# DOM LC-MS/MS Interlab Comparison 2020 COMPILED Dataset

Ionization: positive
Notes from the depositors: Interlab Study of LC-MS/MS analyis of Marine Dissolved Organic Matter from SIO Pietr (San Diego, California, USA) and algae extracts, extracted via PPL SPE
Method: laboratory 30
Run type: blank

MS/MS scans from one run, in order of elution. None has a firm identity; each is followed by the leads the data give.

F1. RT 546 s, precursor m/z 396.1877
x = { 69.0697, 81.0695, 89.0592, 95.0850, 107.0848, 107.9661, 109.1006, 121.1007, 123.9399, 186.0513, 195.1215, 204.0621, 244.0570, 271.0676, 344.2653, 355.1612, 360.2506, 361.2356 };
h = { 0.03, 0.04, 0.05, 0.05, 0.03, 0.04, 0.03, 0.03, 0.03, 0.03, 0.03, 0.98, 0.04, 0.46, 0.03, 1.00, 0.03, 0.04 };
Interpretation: Tentative composition C20H27N3NaO4+.
Peak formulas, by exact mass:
81.0695 C6H9+
95.0850 C7H11+
204.0621 C9H11NNaO3+
271.0676 C12H12N2NaO4+
355.1612 C18H24N2NaO4+

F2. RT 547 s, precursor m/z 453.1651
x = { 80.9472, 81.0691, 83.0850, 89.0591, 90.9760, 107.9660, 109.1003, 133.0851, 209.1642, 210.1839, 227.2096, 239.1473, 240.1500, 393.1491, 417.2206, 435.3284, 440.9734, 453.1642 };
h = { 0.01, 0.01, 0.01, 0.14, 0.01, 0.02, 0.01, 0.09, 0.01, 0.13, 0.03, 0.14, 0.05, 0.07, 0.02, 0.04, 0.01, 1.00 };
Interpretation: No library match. No formula scored well. Small ions: 133.0851 C6H13O3+, 109.1003 C8H13+, 89.0591 C4H9O2+, 83.0850 C6H11+, 81.0691 C6H9+. Possible markers: 133.0851 (polyethylene glycol unit), 89.0591 (polyethylene glycol unit).

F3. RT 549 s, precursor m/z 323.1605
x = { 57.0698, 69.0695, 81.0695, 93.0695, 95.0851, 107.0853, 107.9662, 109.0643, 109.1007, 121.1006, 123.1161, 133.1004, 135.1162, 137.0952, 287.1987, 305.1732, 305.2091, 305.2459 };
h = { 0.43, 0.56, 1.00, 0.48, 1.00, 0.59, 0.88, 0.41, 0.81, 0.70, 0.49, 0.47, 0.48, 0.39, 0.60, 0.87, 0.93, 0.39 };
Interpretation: Tentative composition C16H28KO4+. This ion alone may not settle the call.
Peak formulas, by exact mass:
57.0698 C4H9+
69.0695 C5H9+
81.0695 C6H9+
93.0695 C7H9+
95.0851 C7H11+
107.0853 C8H11+
109.0643 C7H9O+
109.1007 C8H13+
121.1006 C9H13+
123.1161 C9H15+
133.1004 C10H13+
135.1162 C10H15+
137.0952 C9H13O+
